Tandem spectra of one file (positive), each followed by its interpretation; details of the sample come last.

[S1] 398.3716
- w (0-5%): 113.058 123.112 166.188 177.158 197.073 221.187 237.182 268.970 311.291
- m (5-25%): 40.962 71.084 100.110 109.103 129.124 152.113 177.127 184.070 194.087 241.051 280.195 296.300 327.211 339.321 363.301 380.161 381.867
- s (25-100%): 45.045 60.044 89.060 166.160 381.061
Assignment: By mass alone: 166.160 C11H20N+, 89.060 C4H9O2+, 71.084 C5H11+, 60.044 C2H6NO+. Observed at 1.8 min.

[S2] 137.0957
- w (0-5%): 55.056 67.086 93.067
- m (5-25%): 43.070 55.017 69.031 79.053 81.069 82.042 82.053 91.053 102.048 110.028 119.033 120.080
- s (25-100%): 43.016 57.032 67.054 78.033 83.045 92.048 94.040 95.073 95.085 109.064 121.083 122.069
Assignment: Precursor loses C2H4 to 109.064, C2H2O to 95.085, C2H6O to 91.053. By mass alone: 78.033 C5H4N+, 67.054 C5H7+, 57.032 C3H5O+, 55.017 C3H3O+. Observed at 1.9 min.

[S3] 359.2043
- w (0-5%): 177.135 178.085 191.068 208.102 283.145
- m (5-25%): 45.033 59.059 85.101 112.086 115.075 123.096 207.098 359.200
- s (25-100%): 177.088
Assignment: Tentative composition C14H27N6O5+. Confidence 0.74. Observed at 2.5 min.
Peak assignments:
  359.200 = precursor
  207.098 = C7H15N2O5+ (loss of C7H12N4)
  115.075 = C6H11O2+
  112.086 = C5H10N3+
  85.101 = C6H13+
  45.033 = C2H5O+
Chance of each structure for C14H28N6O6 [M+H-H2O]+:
  30% COCN(CO)c1nc(N(COC)COC)nc(N(COC)COC)n1
  70% something else

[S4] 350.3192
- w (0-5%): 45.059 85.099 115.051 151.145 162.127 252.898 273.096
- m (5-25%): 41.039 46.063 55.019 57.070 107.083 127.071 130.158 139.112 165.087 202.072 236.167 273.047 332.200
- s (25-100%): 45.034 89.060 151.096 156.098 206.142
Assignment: By mass alone: 130.158 C8H20N+, 89.060 C4H9O2+, 57.070 C4H9+, 45.034 C2H5O+, 41.039 C3H5+. Observed at 2.5 min.

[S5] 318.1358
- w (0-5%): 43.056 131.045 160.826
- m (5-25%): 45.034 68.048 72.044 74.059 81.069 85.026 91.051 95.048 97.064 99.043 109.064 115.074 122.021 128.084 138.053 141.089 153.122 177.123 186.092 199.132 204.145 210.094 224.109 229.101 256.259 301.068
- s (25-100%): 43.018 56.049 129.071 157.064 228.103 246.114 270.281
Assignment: Precursor loses C5H8O4 to 186.092. By mass alone: 129.071 C10H9+, 81.069 C6H9+, 74.059 C3H8NO+, 72.044 C3H6NO+, 56.049 C3H6N+, 45.034 C2H5O+, 43.018 C2H3O+. Observed at 2.7 min.

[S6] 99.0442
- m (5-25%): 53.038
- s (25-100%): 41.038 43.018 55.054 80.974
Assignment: Likely formula C5H6O2 ([M+H]+, ion C5H7O2+). Confidence 0.85. Observed at 2.7 min.
Peak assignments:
  55.054 = C4H7+ (loss of CO2)
  53.038 = C4H5+ (loss of CH2O2)
  43.018 = C2H3O+ (loss of C3H4O)
  41.038 = C3H5+ (loss of C2H2O2)

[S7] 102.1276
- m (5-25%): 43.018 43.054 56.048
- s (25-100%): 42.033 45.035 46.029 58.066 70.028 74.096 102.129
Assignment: Likely formula C6H15N ([M+H]+, ion C6H16N+). Observed at 3.0 min.

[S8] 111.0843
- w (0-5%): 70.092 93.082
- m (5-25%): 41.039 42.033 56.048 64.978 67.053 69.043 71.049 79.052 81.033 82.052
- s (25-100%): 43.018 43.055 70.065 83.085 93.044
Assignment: No confident match or formula. Observed at 3.0 min.

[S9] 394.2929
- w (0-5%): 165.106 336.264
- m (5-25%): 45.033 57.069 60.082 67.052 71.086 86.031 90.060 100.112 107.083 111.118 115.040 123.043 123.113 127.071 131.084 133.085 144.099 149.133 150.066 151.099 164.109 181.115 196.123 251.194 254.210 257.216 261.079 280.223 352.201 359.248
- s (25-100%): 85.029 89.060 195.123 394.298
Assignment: By mass alone: 149.133 C11H17+, 100.112 C6H14N+, 89.060 C4H9O2+, 85.029 C4H5O2+, 71.086 C5H11+, 60.082 C3H10N+, 45.033 C2H5O+. Observed at 3.2 min.

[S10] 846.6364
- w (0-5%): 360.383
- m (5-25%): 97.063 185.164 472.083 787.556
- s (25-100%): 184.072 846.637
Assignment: A weak lead: PC O-42:7, C50H88NO7P, [M+H]+. Confidence 0.69. Observed at 3.2 min.
Peak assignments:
  846.637 = precursor
  184.072 = C5H15NO4P+

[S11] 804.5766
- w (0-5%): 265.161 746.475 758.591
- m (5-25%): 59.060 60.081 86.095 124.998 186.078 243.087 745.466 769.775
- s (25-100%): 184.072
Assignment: Tentative composition C43H83NO10P+. Confidence 0.63. Observed at 3.4 min.
Peak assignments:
  243.087 = C11H15O6+
  184.072 = C5H15NO4P+
  86.095 = C5H12N+
  60.081 = C3H10N+

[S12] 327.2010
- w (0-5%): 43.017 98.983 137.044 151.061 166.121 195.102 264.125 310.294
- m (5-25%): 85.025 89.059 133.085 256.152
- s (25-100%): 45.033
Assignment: Likely heptaethylene glycol, OCCOCCOCCOCCOCCOCCOCCO or a close isomer (C14H30O8, [M+H]+). Likely class: Organooxygen compounds. Confidence 0.80. Observed at 3.5 min.
Peak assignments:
  133.085 = C6H13O3+ (loss of C8H18O5)
  89.059 = C4H9O2+
  45.033 = C2H5O+
  43.017 = C2H3O+
Chance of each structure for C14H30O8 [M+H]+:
  44% heptaethylene glycol, OCCOCCOCCOCCOCCOCCOCCO
  56% something else

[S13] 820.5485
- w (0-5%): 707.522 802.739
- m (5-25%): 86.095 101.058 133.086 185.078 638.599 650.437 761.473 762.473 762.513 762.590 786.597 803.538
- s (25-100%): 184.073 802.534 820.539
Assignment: Precursor loses H2O to 802.534, C3H9N to 761.473. By mass alone: 86.095 C5H12N+. Observed at 4.3 min.

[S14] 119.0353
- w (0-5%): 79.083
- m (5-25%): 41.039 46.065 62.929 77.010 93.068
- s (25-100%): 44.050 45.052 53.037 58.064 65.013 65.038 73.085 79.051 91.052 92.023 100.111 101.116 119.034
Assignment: Tentative composition C5H3N4+. Much of the strong signal is not assigned to this ion. Observed at 4.3 min.

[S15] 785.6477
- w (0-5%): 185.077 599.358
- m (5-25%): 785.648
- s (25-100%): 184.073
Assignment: Likely the lipid SM 40:2;O2 (C45H89N2O6P, [M+H]+). Confidence 0.89. Observed at 4.5 min.
Peak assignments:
  785.648 = precursor
  184.073 = C5H15NO4P+

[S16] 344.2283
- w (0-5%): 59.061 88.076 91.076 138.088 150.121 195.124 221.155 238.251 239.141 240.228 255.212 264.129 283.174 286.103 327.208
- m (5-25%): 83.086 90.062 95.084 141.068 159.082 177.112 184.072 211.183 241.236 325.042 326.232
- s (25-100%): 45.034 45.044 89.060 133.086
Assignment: [M+NH4]+ of C14H30O8, probably heptaethylene glycol, OCCOCCOCCOCCOCCOCCOCCO. Confidence 0.74. Observed at 5.2 min.
Peak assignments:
  195.124 = C8H19O5+ (loss of C6H15NO3)
  177.112 = C8H17O4+ (loss of C6H17NO4)
  133.086 = C6H13O3+
  91.076 = C4H11O2+
  89.060 = C4H9O2+
  83.086 = C6H11+
  45.034 = C2H5O+
Chance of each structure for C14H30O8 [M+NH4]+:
  74% heptaethylene glycol, OCCOCCOCCOCCOCCOCCOCCO
  26% something else

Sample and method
Species: Homo sapiens
Acquired on: 6545 Q-TOF LC/MS
Dose: 2 uL injection
Title: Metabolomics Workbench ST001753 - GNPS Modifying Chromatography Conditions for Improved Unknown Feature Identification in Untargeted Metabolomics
Keywords: GNPS
MassIVE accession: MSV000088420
